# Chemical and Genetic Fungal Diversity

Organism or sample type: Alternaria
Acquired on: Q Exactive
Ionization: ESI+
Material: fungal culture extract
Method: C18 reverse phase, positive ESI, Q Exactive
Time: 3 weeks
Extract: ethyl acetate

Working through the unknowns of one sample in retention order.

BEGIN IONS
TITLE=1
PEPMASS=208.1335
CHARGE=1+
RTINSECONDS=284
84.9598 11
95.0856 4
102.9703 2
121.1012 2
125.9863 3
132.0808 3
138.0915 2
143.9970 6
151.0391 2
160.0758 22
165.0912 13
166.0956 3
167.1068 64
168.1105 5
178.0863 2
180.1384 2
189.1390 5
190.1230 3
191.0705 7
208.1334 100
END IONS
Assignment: Ion formula probably C12H18NO2+. Another ion of the same compound would help confirm this. (p = 0.84).
Assigned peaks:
95.0856 C7H11+
160.0758 C10H10NO+ (C2H8O lost)
165.0912 C10H13O2+ (C2H5N lost)
167.1068 C10H15O2+ (C2H3N lost)
190.1230 C12H16NO+ (H2O lost)
208.1334 C12H18NO2+ (precursor)

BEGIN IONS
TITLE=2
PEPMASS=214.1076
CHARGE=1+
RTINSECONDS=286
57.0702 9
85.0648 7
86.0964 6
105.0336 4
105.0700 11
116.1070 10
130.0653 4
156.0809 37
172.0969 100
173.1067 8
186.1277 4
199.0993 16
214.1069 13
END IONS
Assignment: C10H16NO4+; most likely C10H15NO4 as [M+H]+. No structure assigned. (p = 0.71).
Assigned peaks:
57.0702 C4H9+
85.0648 C5H9O+
86.0964 C5H12N+
105.0336 C7H5O+
105.0700 C8H9+
116.1070 C6H14NO+ (C4H2O3 lost)
172.0969 C8H14NO3+ (C2H2O lost)
214.1069 C10H16NO4+ (precursor)

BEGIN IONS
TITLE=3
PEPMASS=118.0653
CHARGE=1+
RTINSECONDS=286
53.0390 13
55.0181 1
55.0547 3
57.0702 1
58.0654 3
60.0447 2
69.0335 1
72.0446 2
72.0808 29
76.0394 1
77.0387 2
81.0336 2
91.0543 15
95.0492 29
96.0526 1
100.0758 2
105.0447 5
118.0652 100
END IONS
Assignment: Ion formula probably C8H8N+.

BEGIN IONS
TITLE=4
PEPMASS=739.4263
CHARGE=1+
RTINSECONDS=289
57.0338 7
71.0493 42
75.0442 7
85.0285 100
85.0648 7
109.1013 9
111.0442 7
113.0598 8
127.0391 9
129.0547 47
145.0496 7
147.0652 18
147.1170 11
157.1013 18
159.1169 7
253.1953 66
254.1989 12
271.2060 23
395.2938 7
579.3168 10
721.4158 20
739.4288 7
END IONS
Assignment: [M+H]+ of C39H62O13; a weak lead is CC1OC(OC2C(OC3CCC4(C)C(=CCC5C4CCC4(C)C5CC5OC6(CCC(CO)CO6)C(C)C54)C3)OC(CO)C(O)C2O)C(O)C(O)C1O or something close to it. (p = 0.52).
Assigned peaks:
57.0338 C3H5O+
71.0493 C4H7O+
75.0442 C3H7O2+
85.0285 C4H5O2+
85.0648 C5H9O+
109.1013 C8H13+
111.0442 C6H7O2+
113.0598 C6H9O2+
127.0391 C6H7O3+
129.0547 C6H9O3+
145.0496 C6H9O4+
147.0652 C6H11O4+
147.1170 C11H15+
157.1013 C12H13+
159.1169 C12H15+
253.1953 C19H25+
271.2060 C19H27O+
395.2938 C27H39O2+
579.3168 C31H47O10+
721.4158 C39H61O12+ (H2O lost)
739.4288 C39H63O13+ (precursor)

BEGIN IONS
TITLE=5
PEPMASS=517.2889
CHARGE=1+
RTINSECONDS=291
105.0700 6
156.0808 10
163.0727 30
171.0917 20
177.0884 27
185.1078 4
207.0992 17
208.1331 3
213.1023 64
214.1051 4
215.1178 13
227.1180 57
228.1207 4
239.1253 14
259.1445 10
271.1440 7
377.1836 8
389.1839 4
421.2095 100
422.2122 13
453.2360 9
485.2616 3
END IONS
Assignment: Ion formula probably C28H41N2O7+. This scan alone may not settle the call. (p = 0.64).
Assigned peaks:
105.0700 C8H9+
156.0808 C11H10N+
171.0917 C11H11N2+
213.1023 C13H13N2O+
215.1178 C13H15N2O+
227.1180 C14H15N2O+
259.1445 C15H19N2O2+
271.1440 C16H19N2O2+
421.2095 C22H31NO7+•

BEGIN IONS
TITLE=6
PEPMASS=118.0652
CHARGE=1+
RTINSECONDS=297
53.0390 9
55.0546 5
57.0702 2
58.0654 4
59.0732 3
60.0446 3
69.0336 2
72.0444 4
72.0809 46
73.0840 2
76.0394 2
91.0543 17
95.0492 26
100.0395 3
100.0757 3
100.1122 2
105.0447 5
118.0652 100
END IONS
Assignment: Ion formula probably C8H8N+.

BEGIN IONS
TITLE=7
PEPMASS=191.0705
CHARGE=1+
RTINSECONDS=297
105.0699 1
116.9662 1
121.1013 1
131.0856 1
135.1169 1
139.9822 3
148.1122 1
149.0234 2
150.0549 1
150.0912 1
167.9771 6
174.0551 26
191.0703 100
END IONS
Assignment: Likely calcium adduct ion: CaC5H15N2O3+. (p = 0.57)

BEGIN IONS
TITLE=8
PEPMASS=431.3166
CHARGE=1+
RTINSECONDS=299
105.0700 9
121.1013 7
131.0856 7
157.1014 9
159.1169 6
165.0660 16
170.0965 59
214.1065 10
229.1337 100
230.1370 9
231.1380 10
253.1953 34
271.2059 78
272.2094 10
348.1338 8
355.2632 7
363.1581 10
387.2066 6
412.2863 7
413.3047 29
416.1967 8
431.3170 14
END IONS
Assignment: Ion formula probably C27H43O4+. This scan alone may not settle the call. Some main peaks are unassigned, so the spectrum may be mixed.

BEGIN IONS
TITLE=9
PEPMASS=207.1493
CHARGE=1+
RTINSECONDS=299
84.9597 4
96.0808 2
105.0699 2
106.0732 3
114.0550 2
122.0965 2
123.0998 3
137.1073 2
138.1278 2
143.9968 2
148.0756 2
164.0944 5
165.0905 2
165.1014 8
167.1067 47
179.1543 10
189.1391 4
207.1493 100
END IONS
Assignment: C12H19N2O+; most likely C12H18N2O as [M+H]+. No structure assigned.

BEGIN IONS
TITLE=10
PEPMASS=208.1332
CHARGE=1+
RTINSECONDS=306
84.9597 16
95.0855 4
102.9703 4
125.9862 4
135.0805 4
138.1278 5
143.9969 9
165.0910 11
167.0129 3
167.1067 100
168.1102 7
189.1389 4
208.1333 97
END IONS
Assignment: Ion formula probably C12H18NO2+. This scan alone may not settle the call. (p = 0.81).
Assigned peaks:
138.1278 C9H16N+ (C3H2O2 lost)
165.0910 C10H13O2+ (C2H5N lost)
167.1067 C10H15O2+ (C2H3N lost)
208.1333 C12H18NO2+ (precursor)

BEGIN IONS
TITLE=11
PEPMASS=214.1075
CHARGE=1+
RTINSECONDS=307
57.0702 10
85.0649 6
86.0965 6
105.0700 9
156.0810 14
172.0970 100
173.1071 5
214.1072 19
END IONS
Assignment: C10H16NO4+; most likely C10H15NO4 as [M+H]+. No structure assigned. (p = 0.72).
Assigned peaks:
57.0702 C4H9+
85.0649 C5H9O+
86.0965 C5H12N+
105.0700 C8H9+
172.0970 C8H14NO3+ (C2H2O lost)
214.1072 C10H16NO4+ (precursor)

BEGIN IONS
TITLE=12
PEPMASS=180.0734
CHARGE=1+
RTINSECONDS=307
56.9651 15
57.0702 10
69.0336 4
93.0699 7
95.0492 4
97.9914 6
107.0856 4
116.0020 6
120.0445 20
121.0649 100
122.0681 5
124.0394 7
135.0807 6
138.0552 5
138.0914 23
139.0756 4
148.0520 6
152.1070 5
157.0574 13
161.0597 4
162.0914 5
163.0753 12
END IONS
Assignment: Small ions: 57.0702 C4H9+. No confident formula. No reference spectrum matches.

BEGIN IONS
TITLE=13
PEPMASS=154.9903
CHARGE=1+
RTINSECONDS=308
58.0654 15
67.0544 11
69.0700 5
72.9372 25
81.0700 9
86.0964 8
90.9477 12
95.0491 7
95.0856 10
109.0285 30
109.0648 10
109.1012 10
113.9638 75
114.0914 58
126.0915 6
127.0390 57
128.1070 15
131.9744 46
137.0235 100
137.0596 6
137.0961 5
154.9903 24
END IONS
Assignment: Likely iron adduct ion: FeC4H7N2O+. This scan alone may not settle the call. (p = 0.91)

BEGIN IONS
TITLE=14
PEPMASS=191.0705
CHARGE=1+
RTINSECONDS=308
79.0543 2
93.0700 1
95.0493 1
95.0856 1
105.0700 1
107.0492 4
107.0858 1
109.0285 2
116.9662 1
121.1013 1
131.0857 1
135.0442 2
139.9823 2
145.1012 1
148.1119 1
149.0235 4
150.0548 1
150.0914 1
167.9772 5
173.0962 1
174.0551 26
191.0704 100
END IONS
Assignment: Likely calcium adduct ion: CaC5H15N2O3+. (p = 0.57)

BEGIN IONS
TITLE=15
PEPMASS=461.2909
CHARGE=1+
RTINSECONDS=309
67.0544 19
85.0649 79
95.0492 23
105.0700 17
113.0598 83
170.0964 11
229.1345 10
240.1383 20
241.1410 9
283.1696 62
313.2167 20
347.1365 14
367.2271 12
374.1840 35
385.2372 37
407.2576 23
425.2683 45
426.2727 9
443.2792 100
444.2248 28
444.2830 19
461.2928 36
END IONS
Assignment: C27H41O6+; most likely C27H40O6 as [M+H]+. No structure assigned. (p = 0.71).
Assigned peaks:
67.0544 C5H7+
85.0649 C5H9O+
95.0492 C6H7O+
105.0700 C8H9+
113.0598 C6H9O2+
283.1696 C19H23O2+
313.2167 C21H29O2+
367.2271 C24H31O3+ (C3H10O3 lost)
385.2372 C24H33O4+ (C3H8O2 lost)
407.2576 C27H35O3+ (3 H2O lost)
425.2683 C27H37O4+ (2 H2O lost)
443.2792 C27H39O5+ (H2O lost)
461.2928 C27H41O6+ (precursor)

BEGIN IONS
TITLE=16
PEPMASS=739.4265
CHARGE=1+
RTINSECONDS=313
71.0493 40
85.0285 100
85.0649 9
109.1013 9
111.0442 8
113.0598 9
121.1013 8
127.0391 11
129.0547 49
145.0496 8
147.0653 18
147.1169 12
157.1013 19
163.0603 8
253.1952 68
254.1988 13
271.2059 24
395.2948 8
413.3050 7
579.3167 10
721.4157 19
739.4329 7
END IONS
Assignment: [M+H]+ of C39H62O13; a weak lead is CC1OC(OC2C(OC3CCC4(C)C(=CCC5C4CCC4(C)C5CC5OC6(CCC(CO)CO6)C(C)C54)C3)OC(CO)C(O)C2O)C(O)C(O)C1O or something close to it. (p = 0.52).
Assigned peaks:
71.0493 C4H7O+
85.0285 C4H5O2+
85.0649 C5H9O+
109.1013 C8H13+
111.0442 C6H7O2+
113.0598 C6H9O2+
121.1013 C9H13+
127.0391 C6H7O3+
129.0547 C6H9O3+
145.0496 C6H9O4+
147.0653 C6H11O4+
147.1169 C11H15+
157.1013 C12H13+
163.0603 C6H11O5+
253.1952 C19H25+
271.2059 C19H27O+
395.2948 C27H39O2+
413.3050 C27H41O3+
579.3167 C31H47O10+
721.4157 C39H61O12+ (H2O lost)
739.4329 C39H63O13+ (precursor)

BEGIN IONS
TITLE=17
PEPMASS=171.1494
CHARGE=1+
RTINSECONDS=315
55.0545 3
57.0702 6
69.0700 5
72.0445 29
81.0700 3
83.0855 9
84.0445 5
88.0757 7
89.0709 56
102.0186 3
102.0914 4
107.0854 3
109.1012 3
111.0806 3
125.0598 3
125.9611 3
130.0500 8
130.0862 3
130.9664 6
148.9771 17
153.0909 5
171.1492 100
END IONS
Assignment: [M+H]+ of C9H18N2O; best candidate, uncertain: 3-Cyclohexyl-1,1-dimethylurea, CN(C)C(=O)NC1CCCCC1. (p = 0.57).
Assigned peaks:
55.0545 C4H7+
57.0702 C4H9+
69.0700 C5H9+
72.0445 C3H6NO+ (C6H13N lost)
81.0700 C6H9+ (C3H10N2O lost)
83.0855 C6H11+ (C3H8N2O lost)
84.0445 C4H6NO+ (C5H13N lost)
88.0757 C4H10NO+ (C5H9N lost)
89.0709 C3H9N2O+ (C6H10 lost)
102.0914 C5H12NO+ (C4H7N lost)
107.0854 C8H11+ (CH8N2O lost)
109.1012 C8H13+ (CH6N2O lost)
111.0806 C7H11O+ (C2H8N2 lost)
171.1492 C9H19N2O+ (precursor)
Ranked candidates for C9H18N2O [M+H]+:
3-Cyclohexyl-1,1-dimethylurea, CN(C)C(=O)NC1CCCCC1 (57%)
something else (43%)

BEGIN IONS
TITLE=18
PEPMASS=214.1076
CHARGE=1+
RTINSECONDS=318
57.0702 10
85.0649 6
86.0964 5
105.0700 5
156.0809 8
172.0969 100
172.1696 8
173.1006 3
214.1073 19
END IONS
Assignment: C10H16NO4+; most likely C10H15NO4 as [M+H]+. No structure assigned. (p = 0.70).
Assigned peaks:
57.0702 C4H9+
85.0649 C5H9O+
86.0964 C5H12N+
105.0700 C8H9+
172.0969 C8H14NO3+ (C2H2O lost)
214.1073 C10H16NO4+ (precursor)

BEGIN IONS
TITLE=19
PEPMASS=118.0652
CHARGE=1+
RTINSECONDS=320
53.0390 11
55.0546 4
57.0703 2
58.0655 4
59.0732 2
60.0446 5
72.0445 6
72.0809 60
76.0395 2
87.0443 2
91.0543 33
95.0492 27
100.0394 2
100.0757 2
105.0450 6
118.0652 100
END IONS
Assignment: Ion formula probably C8H8N+.

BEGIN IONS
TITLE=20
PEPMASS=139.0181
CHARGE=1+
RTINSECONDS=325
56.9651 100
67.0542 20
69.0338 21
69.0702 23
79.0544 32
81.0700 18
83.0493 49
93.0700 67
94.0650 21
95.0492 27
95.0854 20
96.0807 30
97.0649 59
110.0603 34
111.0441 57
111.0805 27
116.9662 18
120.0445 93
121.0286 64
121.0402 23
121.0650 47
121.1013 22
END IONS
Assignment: Likely calcium adduct ion: CaC4H7N2O+. This scan alone may not settle the call. (p = 0.77)

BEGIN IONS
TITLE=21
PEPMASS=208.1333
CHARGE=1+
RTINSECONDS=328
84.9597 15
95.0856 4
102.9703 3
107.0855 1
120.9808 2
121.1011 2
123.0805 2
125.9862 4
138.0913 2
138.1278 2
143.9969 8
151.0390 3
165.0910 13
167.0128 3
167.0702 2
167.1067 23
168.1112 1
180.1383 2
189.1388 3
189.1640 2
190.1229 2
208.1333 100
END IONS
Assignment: Ion formula probably C12H18NO2+. This scan alone may not settle the call. (p = 0.81).
Assigned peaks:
95.0856 C7H11+
107.0855 C8H11+
121.1011 C9H13+ (C3H5NO2 lost)
123.0805 C8H11O+ (C4H7NO lost)
138.0913 C8H12NO+ (C4H6O lost)
138.1278 C9H16N+ (C3H2O2 lost)
165.0910 C10H13O2+ (C2H5N lost)
167.1067 C10H15O2+ (C2H3N lost)
180.1383 C11H18NO+ (CO lost)
190.1229 C12H16NO+ (H2O lost)
208.1333 C12H18NO2+ (precursor)

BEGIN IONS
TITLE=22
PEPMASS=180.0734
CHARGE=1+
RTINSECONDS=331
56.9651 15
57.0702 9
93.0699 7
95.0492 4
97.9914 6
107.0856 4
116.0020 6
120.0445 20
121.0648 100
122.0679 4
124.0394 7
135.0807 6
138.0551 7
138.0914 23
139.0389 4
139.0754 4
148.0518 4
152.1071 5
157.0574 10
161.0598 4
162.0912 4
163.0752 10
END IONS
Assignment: Small ions: 57.0702 C4H9+. No confident formula. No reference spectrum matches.
